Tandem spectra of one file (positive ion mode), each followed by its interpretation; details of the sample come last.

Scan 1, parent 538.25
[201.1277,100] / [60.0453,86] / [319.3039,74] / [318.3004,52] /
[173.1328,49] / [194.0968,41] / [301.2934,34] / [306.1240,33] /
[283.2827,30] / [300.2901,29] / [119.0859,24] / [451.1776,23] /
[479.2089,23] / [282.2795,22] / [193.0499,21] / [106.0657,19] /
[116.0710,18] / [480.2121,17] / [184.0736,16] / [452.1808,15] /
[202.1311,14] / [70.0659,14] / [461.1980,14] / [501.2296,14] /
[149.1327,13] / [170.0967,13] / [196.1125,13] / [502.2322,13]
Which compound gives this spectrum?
By mass alone: 170.0967 C12H12N+, 119.0859 C9H11+, 116.0710 C5H10NO2+, 106.0657 C7H8N+, 70.0659 C4H8N+, 60.0453 C2H6NO+. No formula scored well. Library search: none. RT = 2070 s

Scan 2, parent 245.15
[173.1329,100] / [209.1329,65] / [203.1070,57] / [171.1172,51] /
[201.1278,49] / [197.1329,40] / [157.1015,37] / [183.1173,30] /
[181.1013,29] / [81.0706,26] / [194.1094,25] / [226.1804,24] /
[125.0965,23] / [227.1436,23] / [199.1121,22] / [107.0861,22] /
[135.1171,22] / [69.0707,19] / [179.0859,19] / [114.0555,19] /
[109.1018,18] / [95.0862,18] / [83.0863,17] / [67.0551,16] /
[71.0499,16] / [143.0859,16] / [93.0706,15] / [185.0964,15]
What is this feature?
By mass alone: 125.0965 C8H13O+, 114.0555 C5H8NO2+, 109.1018 C8H13+, 107.0861 C8H11+, 95.0862 C7H11+, 93.0706 C7H9+, 83.0863 C6H11+, 81.0706 C6H9+, 71.0499 C4H7O+, 69.0707 C5H9+, 67.0551 C5H7+. No formula scored well. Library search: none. RT = 2089 s

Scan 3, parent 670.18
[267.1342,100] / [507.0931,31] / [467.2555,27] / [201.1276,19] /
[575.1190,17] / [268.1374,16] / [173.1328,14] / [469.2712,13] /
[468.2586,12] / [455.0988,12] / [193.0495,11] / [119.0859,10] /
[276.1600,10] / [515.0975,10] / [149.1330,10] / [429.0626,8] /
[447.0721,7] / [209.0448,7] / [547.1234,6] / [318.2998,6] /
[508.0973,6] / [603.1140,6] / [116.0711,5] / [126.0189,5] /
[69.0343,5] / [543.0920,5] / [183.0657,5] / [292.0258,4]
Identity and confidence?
By mass alone: 126.0189 C5H4NO3+, 119.0859 C9H11+, 116.0711 C5H10NO2+, 69.0343 C4H5O+. No formula scored well. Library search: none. RT = 2125 s

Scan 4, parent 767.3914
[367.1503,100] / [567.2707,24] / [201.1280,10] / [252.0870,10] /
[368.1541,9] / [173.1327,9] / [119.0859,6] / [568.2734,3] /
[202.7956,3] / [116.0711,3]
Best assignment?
By mass alone: 119.0859 C9H11+. No formula scored well. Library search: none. RT = 2086 s

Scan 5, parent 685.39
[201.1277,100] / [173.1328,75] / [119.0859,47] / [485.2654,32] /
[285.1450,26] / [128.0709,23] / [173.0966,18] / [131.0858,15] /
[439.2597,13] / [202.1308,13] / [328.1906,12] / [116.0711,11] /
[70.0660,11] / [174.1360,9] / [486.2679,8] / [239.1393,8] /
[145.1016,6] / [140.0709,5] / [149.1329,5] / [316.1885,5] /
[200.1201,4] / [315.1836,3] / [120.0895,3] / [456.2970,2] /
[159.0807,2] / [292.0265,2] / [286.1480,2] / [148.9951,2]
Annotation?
By mass alone: 145.1016 C11H13+, 131.0858 C10H11+, 128.0709 C6H10NO2+, 119.0859 C9H11+, 116.0711 C5H10NO2+, 70.0660 C4H8N+. No formula scored well. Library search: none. RT = 2063 s

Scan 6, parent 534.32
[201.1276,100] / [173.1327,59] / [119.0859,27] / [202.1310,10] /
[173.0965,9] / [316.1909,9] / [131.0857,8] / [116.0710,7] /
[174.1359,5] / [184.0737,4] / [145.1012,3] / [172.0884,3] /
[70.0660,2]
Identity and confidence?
By mass alone: 131.0857 C10H11+, 119.0859 C9H11+, 116.0710 C5H10NO2+. No formula scored well. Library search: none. RT = 2072 s

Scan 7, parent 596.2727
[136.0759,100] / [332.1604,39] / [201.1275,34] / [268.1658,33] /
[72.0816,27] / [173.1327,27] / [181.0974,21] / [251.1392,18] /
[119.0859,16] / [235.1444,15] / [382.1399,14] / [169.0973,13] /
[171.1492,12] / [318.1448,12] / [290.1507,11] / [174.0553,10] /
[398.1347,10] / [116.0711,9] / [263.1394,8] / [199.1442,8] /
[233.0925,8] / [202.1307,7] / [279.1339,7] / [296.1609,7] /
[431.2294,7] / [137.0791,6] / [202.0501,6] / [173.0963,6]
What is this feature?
By mass alone: 119.0859 C9H11+, 116.0711 C5H10NO2+, 72.0816 C4H10N+. No formula scored well. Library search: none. RT = 2111 s

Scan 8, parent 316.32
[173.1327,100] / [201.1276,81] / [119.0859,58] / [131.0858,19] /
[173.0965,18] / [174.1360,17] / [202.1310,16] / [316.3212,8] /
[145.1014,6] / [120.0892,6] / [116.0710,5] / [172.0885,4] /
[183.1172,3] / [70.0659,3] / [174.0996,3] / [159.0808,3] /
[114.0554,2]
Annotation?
No formula scored well. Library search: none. RT = 2114 s

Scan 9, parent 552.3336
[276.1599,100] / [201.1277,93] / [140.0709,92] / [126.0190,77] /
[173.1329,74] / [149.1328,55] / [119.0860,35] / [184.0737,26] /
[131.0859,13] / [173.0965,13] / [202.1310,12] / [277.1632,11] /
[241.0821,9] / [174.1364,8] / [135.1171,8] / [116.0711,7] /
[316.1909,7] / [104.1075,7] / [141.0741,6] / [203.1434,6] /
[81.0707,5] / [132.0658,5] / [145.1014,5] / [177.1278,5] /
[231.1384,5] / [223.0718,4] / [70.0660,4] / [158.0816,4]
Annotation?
By mass alone: 145.1014 C11H13+, 132.0658 C5H10NO3+, 131.0859 C10H11+, 126.0190 C5H4NO3+, 119.0860 C9H11+, 116.0711 C5H10NO2+, 104.1075 C5H14NO+, 81.0707 C6H9+. No formula scored well. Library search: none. RT = 2081 s

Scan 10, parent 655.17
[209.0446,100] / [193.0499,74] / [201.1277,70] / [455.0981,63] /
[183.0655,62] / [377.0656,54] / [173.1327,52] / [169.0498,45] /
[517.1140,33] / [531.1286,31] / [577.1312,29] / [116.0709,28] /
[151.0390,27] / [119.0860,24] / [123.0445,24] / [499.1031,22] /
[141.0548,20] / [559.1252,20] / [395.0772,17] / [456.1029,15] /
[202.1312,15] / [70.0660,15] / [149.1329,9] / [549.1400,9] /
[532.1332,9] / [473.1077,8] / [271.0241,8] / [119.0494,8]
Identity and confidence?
By mass alone: 123.0445 C7H7O2+, 119.0860 C9H11+, 116.0709 C5H10NO2+, 70.0660 C4H8N+. No formula scored well. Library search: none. RT = 2102 s

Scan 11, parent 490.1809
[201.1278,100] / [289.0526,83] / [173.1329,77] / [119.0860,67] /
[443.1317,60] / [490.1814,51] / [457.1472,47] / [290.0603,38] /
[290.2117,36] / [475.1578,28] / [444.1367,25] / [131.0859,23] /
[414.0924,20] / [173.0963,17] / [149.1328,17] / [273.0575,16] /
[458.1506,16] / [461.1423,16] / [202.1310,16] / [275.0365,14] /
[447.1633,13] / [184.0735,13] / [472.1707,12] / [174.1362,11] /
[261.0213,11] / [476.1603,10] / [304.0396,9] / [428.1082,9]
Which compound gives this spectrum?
Probably not a sample metabolite as such: calcium adduct ion, CaC17H35N2O10Na+. (p = 0.64). RT = 2073 s

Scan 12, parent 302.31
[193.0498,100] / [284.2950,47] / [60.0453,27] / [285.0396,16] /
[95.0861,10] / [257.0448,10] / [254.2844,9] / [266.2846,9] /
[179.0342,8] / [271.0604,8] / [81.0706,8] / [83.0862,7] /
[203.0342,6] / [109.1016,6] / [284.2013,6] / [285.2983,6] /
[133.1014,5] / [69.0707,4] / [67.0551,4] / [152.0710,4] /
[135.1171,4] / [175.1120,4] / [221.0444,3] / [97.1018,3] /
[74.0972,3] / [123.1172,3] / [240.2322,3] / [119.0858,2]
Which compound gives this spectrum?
By mass alone: 95.0861 C7H11+, 83.0862 C6H11+, 81.0706 C6H9+, 60.0453 C2H6NO+. No formula scored well. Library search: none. RT = 2122 s

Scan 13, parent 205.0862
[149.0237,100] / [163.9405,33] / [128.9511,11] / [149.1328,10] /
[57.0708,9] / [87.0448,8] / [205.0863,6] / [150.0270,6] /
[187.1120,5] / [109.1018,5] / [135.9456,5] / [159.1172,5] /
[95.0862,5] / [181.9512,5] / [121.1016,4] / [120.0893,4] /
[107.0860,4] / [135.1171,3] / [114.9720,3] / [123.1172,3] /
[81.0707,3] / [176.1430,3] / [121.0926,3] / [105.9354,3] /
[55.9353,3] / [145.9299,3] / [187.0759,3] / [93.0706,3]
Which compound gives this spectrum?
By mass alone: 87.0448 C4H7O2+, 57.0708 C4H9+. No formula scored well. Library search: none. RT = 2060 s

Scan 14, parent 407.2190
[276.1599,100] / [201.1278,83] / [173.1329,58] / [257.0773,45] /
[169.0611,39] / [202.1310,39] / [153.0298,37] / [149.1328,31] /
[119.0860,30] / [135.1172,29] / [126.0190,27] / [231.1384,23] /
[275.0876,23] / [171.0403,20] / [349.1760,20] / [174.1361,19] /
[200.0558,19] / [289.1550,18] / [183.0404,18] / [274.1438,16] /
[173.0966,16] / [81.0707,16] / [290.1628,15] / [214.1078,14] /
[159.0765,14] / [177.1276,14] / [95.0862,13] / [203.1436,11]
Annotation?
By mass alone: 171.0403 C6H7N2O4+, 169.0611 C7H9N2O3+, 159.0765 C6H11N2O3+, 153.0298 C6H5N2O3+, 126.0190 C5H4NO3+, 119.0860 C9H11+, 95.0862 C7H11+, 81.0707 C6H9+. No formula scored well. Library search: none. RT = 2065 s

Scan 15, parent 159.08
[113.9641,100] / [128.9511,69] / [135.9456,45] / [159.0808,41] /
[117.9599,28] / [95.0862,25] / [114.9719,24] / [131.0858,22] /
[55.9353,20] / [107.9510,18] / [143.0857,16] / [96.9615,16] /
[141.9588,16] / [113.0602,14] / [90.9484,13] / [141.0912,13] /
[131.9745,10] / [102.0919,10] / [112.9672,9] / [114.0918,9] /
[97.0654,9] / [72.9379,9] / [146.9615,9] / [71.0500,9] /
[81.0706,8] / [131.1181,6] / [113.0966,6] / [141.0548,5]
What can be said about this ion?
By mass alone: 143.0857 C11H11+, 131.0858 C10H11+, 97.0654 C6H9O+, 95.0862 C7H11+, 81.0706 C6H9+, 71.0500 C4H7O+. No formula scored well. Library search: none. RT = 2075 s

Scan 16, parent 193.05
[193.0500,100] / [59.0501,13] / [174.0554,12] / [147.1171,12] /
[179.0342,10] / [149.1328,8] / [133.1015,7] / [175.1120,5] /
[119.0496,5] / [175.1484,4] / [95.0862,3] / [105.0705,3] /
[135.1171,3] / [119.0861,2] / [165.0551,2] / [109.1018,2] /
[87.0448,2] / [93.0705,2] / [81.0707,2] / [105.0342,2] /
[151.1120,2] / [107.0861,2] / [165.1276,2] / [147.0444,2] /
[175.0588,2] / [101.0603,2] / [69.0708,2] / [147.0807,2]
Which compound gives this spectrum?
By mass alone: 105.0705 C8H9+, 87.0448 C4H7O2+, 69.0708 C5H9+, 59.0501 C3H7O+. No formula scored well. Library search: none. RT = 2100 s

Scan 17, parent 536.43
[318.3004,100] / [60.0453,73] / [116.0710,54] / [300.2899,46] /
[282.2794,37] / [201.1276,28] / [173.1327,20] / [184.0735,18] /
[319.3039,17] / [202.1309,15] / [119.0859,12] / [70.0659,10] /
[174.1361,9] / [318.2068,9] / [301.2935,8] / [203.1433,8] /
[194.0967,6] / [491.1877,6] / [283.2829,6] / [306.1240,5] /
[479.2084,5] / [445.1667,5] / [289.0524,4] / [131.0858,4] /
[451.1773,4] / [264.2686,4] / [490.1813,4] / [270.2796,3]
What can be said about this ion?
By mass alone: 119.0859 C9H11+, 116.0710 C5H10NO2+, 70.0659 C4H8N+, 60.0453 C2H6NO+. No formula scored well. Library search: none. RT = 2061 s

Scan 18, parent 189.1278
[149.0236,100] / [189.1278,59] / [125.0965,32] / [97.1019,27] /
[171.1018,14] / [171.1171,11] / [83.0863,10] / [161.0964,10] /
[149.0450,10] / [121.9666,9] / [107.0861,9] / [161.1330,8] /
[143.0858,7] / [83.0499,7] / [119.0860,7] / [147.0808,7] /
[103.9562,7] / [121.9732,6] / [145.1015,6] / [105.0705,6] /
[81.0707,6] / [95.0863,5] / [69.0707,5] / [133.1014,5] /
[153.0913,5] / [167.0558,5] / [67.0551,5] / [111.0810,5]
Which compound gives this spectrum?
By mass alone: 171.1171 C13H15+, 161.1330 C12H17+, 145.1015 C11H13+, 143.0858 C11H11+, 133.1014 C10H13+, 119.0860 C9H11+, 107.0861 C8H11+, 105.0705 C8H9+, 97.1019 C7H13+, 95.0863 C7H11+, 83.0863 C6H11+, 83.0499 C5H7O+, 81.0707 C6H9+, 69.0707 C5H9+. No formula scored well. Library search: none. RT = 2108 s

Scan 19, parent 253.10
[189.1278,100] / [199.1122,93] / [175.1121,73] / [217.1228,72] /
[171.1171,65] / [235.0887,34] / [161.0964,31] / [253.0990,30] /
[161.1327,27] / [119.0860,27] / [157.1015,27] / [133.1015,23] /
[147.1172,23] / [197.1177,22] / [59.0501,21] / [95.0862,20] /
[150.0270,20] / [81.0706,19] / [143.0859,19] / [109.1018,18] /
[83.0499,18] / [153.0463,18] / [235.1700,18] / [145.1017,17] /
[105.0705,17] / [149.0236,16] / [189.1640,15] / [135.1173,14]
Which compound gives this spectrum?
By mass alone: 171.1171 C13H15+, 161.1327 C12H17+, 157.1015 C12H13+, 147.1172 C11H15+, 145.1017 C11H13+, 143.0859 C11H11+, 133.1015 C10H13+, 119.0860 C9H11+, 109.1018 C8H13+, 105.0705 C8H9+, 95.0862 C7H11+, 83.0499 C5H7O+, 81.0706 C6H9+, 59.0501 C3H7O+. No formula scored well. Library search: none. RT = 2117 s

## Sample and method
Organism or sample type: Aspergillus aculeatus
Instrument: Q Exactive
Dataset: FAC-MS A terreus
Tags: FAC-MS
Accession: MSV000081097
